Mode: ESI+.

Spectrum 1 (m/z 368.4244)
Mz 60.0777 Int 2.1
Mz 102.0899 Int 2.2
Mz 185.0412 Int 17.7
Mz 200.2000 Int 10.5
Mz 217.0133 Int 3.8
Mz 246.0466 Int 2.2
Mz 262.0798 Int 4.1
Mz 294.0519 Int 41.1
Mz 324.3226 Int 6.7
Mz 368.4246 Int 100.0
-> Best ion formula, uncertain: C25H54N+. Elutes at 10.7 min.

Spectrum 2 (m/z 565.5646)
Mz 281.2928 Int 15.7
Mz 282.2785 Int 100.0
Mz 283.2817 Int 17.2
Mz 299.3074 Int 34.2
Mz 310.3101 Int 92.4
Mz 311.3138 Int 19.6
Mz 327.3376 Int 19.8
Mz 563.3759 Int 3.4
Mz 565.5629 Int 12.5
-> Likely N-[2-(hexadecanoylamino)ethyl]octadecanamide, CCCCCCCCCCCCCCCCCC(=O)NCCNC(=O)CCCCCCCCCCCCCCC or a close isomer (C36H72N2O2, [M+H]+). Elutes at 10.7 min.
Peak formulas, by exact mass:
- 281.2928: C18H37N2+
- 282.2785: C18H36NO+
- 310.3101: C20H40NO+
- 327.3376: C20H43N2O+
- 565.5629: precursor
Possible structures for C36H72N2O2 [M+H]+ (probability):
- N-[2-(hexadecanoylamino)ethyl]octadecanamide, CCCCCCCCCCCCCCCCCC(=O)NCCNC(=O)CCCCCCCCCCCCCCC: 0.73
- other: 0.27

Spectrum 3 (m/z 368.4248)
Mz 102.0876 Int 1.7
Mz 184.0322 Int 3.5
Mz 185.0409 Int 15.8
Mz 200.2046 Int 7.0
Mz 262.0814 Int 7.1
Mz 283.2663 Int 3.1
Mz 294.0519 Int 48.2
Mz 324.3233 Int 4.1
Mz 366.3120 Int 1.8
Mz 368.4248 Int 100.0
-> Best ion formula, uncertain: C25H54N+. This scan alone may not settle the call. Elutes at 10.8 min.

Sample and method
Instrument: impact
Sample: material: Pseudomonas aeruginosa secondary metabolite standards (PA mix); run type: standard
Dataset: Porcine Gastric Mucin Impacts Pseudomonas aeruginosa Chemotype
Repository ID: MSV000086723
